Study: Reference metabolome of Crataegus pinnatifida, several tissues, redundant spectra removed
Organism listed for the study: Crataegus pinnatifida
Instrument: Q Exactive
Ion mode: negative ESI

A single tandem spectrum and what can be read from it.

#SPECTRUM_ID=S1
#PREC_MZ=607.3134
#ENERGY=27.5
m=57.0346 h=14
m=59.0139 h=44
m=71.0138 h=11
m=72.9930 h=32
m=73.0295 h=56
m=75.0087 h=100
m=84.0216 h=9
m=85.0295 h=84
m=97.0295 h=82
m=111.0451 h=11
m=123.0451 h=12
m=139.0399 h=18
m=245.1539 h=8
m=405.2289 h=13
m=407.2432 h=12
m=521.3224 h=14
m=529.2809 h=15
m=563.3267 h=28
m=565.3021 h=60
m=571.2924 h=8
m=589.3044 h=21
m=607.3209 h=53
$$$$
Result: Tentative formulas, best first: C32H47O11-, score 0.55; C33H43N4O7-, score 0.31. Top candidate: [M-H]- of C32H48O11. Under C32H47O11-: main product ions: 571.2924 C32H43O9-, 565.3021 C30H45O10-, 529.2809 C30H41O8-, 407.2432 C23H35O6-, 405.2289 C23H33O6-, 245.1539 C16H21O2-, 139.0399 C7H7O3-, 123.0451 C7H7O2-, 111.0451 C6H7O2-, 97.0295 C5H5O2-, 85.0295 C4H5O2-, 75.0087 C2H3O3-, 73.0295 C3H5O2-, 72.9930 C2HO3-, 71.0138 C3H3O2-, 59.0139 C2H3O2-, 57.0346 C3H5O-. Neutral losses: H2O to 589.3044.
